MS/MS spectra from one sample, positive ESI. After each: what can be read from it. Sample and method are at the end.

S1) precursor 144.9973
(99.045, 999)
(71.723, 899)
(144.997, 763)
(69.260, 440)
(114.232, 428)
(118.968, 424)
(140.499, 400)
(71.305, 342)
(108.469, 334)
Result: Likely inorganic or metal-containing ion. A better scan would help confirm this. Estimated probability 0.78. Eluted at 27.2 min. Energy setting: 30.

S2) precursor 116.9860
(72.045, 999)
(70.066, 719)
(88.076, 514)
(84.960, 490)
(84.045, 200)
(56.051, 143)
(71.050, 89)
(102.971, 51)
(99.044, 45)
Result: Mass differences fit CH4O to 84.960. Eluted at 27.2 min. Energy setting: 30.

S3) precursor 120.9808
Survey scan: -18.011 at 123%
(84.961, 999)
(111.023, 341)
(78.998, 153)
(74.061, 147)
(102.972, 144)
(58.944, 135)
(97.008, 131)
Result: Probably not a sample metabolite as such: calcium adduct ion, CaC2H4NONa+. Estimated probability 0.73. Eluted at 27.2 min. Energy setting: 30.

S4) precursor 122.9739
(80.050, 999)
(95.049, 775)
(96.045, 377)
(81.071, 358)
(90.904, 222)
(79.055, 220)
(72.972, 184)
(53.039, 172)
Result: No annotation. Eluted at 27.2 min. Energy setting: 30.

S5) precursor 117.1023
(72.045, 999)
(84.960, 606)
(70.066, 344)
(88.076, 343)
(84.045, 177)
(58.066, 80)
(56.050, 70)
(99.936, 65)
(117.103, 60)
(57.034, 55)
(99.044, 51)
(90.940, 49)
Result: C5H13N2O+; most likely C5H12N2O as [M+H]+. No structure assigned. Estimated probability 0.90. The spectrum may be mixed. Eluted at 27.3 min. Energy setting: 30.
Peaks: m/z 56.050 C3H6N+ (loss of C2H7NO) | m/z 57.034 C3H5O+ (loss of C2H8N2) | m/z 58.066 C3H8N+ (loss of C2H5NO) | m/z 70.066 C4H8N+ (loss of CH5NO) | m/z 72.045 C3H6NO+ (loss of C2H7N) | m/z 88.076 C4H10NO+ (loss of CH3N) | m/z 117.103 C5H13N2O+ precursor
Chance of each structure for C5H12N2O [M+H]+: Tetramethylurea, CN(C)C(=O)N(C)C 0.56 | none of these 0.44

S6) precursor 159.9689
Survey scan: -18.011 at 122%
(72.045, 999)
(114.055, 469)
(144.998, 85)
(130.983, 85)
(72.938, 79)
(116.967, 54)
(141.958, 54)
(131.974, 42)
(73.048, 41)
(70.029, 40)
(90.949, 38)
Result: Likely inorganic or metal-containing ion. A better scan would help confirm this. Estimated probability 0.78. Eluted at 27.3 min. Energy setting: 30.

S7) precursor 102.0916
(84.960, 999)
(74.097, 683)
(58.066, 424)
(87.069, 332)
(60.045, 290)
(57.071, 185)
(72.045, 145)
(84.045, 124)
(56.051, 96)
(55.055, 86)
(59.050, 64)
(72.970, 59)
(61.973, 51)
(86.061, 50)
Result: Best ion formula, uncertain: C5H12NO+. Estimated probability 0.84. Eluted at 27.3 min. Energy setting: 30.
Peaks: m/z 55.055 C4H7+ (loss of CH5NO) | m/z 56.051 C3H6N+ (loss of C2H6O) | m/z 57.071 C4H9+ (loss of CH3NO) | m/z 58.066 C3H8N+ (loss of C2H4O) | m/z 59.050 C3H7O+ (loss of C2H5N) | m/z 60.045 C2H6NO+ (loss of C3H6) | m/z 72.045 C3H6NO+ (loss of C2H6) | m/z 74.097 C4H12N+ (loss of CO) | m/z 86.061 C4H8NO+ (loss of CH4)

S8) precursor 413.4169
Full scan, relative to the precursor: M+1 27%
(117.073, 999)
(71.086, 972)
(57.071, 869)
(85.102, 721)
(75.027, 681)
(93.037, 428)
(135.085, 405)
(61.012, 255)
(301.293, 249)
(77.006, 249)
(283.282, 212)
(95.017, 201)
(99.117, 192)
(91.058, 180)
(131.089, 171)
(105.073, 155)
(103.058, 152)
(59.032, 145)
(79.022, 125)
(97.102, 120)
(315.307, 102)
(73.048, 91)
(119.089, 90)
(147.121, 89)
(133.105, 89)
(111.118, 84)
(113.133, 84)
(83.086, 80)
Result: Low-mass fragments fit 113.133 C8H17+, 111.118 C8H15+, 99.117 C7H15+, 97.102 C7H13+, 85.102 C6H13+, 83.086 C6H11+, 71.086 C5H11+. Eluted at 27.3 min. Energy setting: 30.

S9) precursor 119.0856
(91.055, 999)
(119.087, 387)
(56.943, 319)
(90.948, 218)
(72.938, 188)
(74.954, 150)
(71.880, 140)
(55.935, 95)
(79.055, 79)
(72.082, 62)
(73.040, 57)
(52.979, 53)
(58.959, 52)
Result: Composition C9H11+; not identified further. Possibly formed in the source. Eluted at 27.3 min. Energy setting: 30.

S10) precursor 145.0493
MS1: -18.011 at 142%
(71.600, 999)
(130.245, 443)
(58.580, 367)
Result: Composition C6H9O4+; not identified further. A better scan would help confirm this. Much of the strong signal is not assigned to this ion. Eluted at 27.3 min. Energy setting: 30.

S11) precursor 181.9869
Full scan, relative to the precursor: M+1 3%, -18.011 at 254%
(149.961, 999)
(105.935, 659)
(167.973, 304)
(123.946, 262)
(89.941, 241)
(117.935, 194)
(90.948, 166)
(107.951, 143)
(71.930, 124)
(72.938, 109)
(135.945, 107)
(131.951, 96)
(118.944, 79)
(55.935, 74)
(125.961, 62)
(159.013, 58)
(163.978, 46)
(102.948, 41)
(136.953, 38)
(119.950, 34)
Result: Likely inorganic or metal-containing ion. Estimated probability 0.80. Eluted at 27.3 min. Energy setting: 30.

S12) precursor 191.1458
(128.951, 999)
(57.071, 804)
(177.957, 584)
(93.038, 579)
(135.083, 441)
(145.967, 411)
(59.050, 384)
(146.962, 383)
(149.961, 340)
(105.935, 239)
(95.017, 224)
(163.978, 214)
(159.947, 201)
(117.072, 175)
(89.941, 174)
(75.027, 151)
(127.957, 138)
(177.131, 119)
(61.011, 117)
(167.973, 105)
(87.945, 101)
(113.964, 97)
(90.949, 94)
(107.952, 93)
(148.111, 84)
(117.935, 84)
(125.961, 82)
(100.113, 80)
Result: Mass differences fit C4H8 to 135.083. Eluted at 27.3 min. Energy setting: 30.

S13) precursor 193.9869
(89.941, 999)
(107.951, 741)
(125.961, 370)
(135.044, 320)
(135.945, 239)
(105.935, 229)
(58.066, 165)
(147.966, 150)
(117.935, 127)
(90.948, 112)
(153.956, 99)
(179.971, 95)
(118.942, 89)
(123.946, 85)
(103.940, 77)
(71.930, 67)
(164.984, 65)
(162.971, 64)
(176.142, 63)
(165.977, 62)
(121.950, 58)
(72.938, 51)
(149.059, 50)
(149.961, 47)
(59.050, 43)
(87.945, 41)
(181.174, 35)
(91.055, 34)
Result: Likely inorganic or metal-containing ion. Estimated probability 0.80. Eluted at 27.3 min. Energy setting: 30.

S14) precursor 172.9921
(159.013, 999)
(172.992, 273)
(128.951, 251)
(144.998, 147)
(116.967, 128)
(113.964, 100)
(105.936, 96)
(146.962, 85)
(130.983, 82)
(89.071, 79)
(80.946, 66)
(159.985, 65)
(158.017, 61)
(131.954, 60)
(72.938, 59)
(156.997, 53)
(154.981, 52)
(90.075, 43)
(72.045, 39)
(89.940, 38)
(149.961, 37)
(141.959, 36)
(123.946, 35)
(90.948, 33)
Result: Likely inorganic or metal-containing ion. Estimated probability 0.80. Eluted at 27.3 min. Energy setting: 30.

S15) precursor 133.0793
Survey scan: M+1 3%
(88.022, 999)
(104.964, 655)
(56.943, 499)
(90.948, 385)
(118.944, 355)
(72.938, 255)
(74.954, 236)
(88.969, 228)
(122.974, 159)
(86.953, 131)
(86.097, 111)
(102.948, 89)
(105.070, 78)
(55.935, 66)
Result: Best ion formula, uncertain: C5H13N2S+. Much of the strong signal is not assigned to this ion. Eluted at 27.4 min. Energy setting: 30.

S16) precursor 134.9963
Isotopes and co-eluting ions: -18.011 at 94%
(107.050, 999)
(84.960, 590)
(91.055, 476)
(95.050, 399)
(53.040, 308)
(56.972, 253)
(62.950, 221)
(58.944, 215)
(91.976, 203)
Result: Unassigned. Eluted at 27.4 min. Energy setting: 30.

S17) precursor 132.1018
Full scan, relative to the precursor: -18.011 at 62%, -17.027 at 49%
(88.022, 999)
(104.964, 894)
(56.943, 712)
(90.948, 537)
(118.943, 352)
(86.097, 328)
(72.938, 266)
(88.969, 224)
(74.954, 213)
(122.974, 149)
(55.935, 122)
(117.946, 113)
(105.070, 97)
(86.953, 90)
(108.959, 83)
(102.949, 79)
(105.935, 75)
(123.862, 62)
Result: Composition C6H14NO2+; not identified further. Much of the strong signal is not assigned to this ion. Eluted at 27.4 min. Energy setting: 30.

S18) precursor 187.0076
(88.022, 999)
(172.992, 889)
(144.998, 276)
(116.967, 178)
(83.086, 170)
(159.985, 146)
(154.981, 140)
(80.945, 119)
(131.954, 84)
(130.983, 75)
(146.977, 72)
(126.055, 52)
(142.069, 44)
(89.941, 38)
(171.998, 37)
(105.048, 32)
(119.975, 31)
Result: Unassigned. The spectrum may be mixed. Eluted at 27.4 min. Energy setting: 30.

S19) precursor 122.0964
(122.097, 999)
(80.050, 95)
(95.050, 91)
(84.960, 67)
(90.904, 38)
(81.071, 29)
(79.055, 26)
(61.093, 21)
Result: Composition C8H12N+; not identified further. Eluted at 27.4 min. Energy setting: 30.

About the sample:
Organism or sample type: Homo sapiens
Mass spectrometer: Agilent 6545 QTOF
Sample metadata: strain: MDA-MB-231; genotype: KDM2B knockdown (shKDM2B); extract: 80% methanol; material: breast cancer cells; chromatography: Reversed phase; Agilent InfityLab Poroshell 120 SB-C18 (100 x 2.1mm, 2.7um)
Data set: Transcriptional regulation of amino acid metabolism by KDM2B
